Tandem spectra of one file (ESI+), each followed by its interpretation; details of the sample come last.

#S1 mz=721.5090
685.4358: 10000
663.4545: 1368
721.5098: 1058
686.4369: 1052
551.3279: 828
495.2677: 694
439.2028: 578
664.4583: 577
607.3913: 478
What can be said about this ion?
Tentative composition C44H70N2O4P+. This ion alone may not settle the call. Some main peaks are unassigned, so the spectrum may be mixed. Observed at 618 s.

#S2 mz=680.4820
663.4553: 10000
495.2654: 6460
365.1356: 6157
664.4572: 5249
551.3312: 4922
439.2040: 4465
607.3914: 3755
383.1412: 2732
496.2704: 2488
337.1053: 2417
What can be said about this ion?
Precursor loses NH3 to 663.4553. Likely Tris(2,4-di-tert-butylphenyl)phosphate, CC(C)(C)c1ccc(OP(=O)(Oc2ccc(C(C)(C)C)cc2C(C)(C)C)Oc2ccc(C(C)(C)C)cc2C(C)(C)C)c(C(C)(C)C)c1 (C42H63O4P, [M+NH4]+). Likely class: Organic phosphoric acids and derivatives. Observed at 617 s.
Ranked candidates for C42H63O4P [M+NH4]+: 0.78 Tris(2,4-di-tert-butylphenyl)phosphate, CC(C)(C)c1ccc(OP(=O)(Oc2ccc(C(C)(C)C)cc2C(C)(C)C)Oc2ccc(C(C)(C)C)cc2C(C)(C)C)c(C(C)(C)C)c1 | 0.22 not listed

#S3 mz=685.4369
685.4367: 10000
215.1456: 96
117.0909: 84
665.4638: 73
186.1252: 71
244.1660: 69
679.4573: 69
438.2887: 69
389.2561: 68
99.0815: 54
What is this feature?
Tentative composition C42H63NaO4P+. This ion alone may not settle the call. Observed at 618 s.

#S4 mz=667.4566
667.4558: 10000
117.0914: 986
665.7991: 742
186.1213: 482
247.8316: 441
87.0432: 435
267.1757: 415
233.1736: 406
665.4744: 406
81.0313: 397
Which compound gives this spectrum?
By mass alone: 117.0914 C6H13O2+, 87.0432 C4H7O2+. Observed at 596 s.

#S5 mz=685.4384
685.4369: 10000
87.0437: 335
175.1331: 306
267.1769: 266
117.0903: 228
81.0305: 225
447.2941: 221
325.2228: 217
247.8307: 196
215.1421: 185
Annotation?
Tentative composition C42H63NaO4P+. This ion alone may not settle the call. Observed at 615 s.

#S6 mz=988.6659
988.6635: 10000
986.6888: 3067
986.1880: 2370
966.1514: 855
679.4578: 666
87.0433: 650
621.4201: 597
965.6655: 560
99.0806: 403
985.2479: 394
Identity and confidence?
By mass alone: 99.0806 C6H11O+, 87.0433 C4H7O2+. Observed at 605 s.

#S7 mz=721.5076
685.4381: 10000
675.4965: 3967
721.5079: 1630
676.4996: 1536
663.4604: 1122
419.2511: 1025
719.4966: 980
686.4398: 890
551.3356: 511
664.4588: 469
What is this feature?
Tentative composition C44H70N2O4P+. This ion alone may not settle the call. Some main peaks are unassigned, so the spectrum may be mixed. Observed at 616 s.

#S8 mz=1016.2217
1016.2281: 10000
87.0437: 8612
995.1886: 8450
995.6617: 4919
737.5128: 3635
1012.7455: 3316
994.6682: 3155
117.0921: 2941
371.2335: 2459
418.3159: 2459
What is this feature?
By mass alone: 87.0437 C4H7O2+. Observed at 613 s.

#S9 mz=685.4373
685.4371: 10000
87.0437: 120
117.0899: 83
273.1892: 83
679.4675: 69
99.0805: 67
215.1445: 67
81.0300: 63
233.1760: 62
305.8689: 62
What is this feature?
Tentative composition C42H63NaO4P+. This ion alone may not settle the call. Observed at 616 s.

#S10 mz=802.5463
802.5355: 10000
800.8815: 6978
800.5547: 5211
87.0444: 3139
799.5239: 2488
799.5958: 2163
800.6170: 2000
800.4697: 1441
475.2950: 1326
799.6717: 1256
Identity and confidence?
By mass alone: 87.0444 C4H7O2+. Observed at 605 s.

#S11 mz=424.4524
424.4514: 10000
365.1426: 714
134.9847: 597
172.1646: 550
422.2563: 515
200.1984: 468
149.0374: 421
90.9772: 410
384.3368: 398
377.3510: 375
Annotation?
Tentative composition C28H58NO+. This scan alone may not settle the call. Observed at 598 s.

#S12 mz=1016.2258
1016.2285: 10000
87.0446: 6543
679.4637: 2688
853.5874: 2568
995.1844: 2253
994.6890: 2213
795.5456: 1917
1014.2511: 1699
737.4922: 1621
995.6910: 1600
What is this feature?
By mass alone: 87.0446 C4H7O2+. Observed at 619 s.

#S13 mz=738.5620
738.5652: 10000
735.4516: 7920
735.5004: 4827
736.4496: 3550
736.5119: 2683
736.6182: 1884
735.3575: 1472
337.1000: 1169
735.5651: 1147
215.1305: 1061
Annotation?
The ion is C44H77NNaO6+. This ion alone may not settle the call. Some main peaks are unassigned, so the spectrum may be mixed. Observed at 611 s.

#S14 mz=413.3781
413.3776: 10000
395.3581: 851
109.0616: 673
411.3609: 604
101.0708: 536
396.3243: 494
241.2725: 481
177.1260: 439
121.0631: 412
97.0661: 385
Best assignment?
Tentative composition C29H49O+. Observed at 592 s.

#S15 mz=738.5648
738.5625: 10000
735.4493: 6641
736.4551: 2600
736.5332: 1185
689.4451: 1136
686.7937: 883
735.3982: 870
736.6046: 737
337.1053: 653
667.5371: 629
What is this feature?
The ion is C44H77NNaO6+. This ion alone may not settle the call. Observed at 612 s.

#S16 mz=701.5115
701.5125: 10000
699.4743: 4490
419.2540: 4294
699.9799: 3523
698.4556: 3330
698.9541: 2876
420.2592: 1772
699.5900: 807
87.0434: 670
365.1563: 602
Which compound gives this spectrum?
By mass alone: 87.0434 C4H7O2+. Observed at 616 s.

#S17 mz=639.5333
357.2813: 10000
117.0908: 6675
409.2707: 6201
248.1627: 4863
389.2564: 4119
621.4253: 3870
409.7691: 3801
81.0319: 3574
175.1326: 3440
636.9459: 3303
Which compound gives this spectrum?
Tentative composition C42H71O4+. Some main peaks are unassigned, so the spectrum may be mixed. Observed at 589 s.

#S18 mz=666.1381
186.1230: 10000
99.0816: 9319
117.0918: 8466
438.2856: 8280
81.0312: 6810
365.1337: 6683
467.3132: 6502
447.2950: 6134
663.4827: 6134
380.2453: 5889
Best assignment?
Likely inorganic or metal-containing ion. This scan alone may not settle the call. Observed at 596 s.

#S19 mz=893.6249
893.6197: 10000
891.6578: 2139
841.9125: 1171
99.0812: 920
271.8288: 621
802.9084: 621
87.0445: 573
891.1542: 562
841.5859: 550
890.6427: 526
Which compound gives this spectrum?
By mass alone: 99.0812 C6H11O+, 87.0445 C4H7O2+. Observed at 607 s.

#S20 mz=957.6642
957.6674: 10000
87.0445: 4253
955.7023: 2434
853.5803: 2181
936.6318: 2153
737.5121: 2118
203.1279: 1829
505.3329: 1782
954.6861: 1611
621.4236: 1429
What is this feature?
By mass alone: 87.0445 C4H7O2+. Observed at 591 s.

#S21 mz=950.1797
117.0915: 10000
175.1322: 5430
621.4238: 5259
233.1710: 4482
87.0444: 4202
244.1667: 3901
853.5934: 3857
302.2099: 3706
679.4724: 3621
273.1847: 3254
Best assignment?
By mass alone: 117.0915 C6H13O2+, 87.0444 C4H7O2+. Observed at 587 s.

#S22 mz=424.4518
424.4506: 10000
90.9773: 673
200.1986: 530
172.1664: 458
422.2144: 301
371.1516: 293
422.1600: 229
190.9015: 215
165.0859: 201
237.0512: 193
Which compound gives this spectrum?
Tentative composition C28H58NO+. This scan alone may not settle the call. Observed at 597 s.

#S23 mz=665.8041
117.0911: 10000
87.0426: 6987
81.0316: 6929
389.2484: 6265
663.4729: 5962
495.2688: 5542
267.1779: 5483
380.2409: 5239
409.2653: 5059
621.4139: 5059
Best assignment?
Likely inorganic or metal-containing ion. This scan alone may not settle the call. Observed at 596 s.

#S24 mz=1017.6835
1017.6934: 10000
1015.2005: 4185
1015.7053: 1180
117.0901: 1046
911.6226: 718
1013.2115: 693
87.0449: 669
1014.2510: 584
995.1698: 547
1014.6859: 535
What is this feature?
By mass alone: 87.0449 C4H7O2+. Observed at 611 s.

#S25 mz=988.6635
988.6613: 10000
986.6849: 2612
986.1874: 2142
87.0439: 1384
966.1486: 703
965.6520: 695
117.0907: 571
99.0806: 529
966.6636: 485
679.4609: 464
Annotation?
By mass alone: 99.0806 C6H11O+, 87.0439 C4H7O2+. Observed at 603 s.

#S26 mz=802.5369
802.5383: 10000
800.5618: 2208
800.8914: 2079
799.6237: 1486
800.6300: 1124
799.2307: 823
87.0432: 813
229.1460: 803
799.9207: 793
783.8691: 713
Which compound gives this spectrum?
By mass alone: 87.0432 C4H7O2+. Observed at 607 s.

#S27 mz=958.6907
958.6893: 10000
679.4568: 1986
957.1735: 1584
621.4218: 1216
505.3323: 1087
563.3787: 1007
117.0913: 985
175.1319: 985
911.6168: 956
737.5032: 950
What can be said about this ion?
By mass alone: 117.0913 C6H13O2+. Observed at 588 s.

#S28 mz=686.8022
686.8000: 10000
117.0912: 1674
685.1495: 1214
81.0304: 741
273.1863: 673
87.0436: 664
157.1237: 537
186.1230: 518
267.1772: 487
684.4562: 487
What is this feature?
By mass alone: 117.0912 C6H13O2+, 87.0436 C4H7O2+. Observed at 610 s.

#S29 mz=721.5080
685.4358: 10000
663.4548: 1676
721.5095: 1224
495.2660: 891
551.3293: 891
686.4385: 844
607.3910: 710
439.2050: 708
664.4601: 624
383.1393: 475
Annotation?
Tentative composition C44H70N2O4P+. This ion alone may not settle the call. Some main peaks are unassigned, so the spectrum may be mixed. Observed at 617 s.

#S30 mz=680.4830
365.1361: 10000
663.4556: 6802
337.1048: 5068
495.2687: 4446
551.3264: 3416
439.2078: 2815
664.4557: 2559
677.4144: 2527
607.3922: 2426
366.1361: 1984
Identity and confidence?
Precursor loses NH3 to 663.4556. Tentative composition C42H67NO4P+. Observed at 616 s.

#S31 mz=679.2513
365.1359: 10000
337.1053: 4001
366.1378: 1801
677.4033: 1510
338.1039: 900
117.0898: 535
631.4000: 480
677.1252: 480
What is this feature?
Candidate ion formulas, none certain: C38H40NaO10+ 0.11; C33H44O13P+ 0.10. Observed at 612 s.

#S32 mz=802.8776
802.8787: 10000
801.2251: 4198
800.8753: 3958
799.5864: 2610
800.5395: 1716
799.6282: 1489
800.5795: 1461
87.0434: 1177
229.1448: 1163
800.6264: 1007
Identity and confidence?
By mass alone: 87.0434 C4H7O2+. Observed at 608 s.

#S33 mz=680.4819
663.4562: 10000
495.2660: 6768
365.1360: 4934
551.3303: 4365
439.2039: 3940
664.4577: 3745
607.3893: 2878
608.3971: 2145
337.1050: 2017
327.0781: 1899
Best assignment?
Precursor loses NH3 to 663.4562. Likely Tris(2,4-di-tert-butylphenyl)phosphate, CC(C)(C)c1ccc(OP(=O)(Oc2ccc(C(C)(C)C)cc2C(C)(C)C)Oc2ccc(C(C)(C)C)cc2C(C)(C)C)c(C(C)(C)C)c1 (C42H63O4P, [M+NH4]+). Likely class: Organic phosphoric acids and derivatives. Observed at 618 s.
Ranked candidates for C42H63O4P [M+NH4]+: 0.78 Tris(2,4-di-tert-butylphenyl)phosphate, CC(C)(C)c1ccc(OP(=O)(Oc2ccc(C(C)(C)C)cc2C(C)(C)C)Oc2ccc(C(C)(C)C)cc2C(C)(C)C)c(C(C)(C)C)c1 | 0.22 not listed

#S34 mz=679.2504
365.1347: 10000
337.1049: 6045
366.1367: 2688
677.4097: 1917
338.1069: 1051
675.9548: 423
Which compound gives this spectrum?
Candidate ion formulas, none certain: C40H39O10+ 0.09. Observed at 597 s.

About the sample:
Source: Homo sapiens
Mass spectrometer: maXis
Material: feces
Project: Danone fermentation study
Keywords: fecal, fermentation, fermented foods
Repository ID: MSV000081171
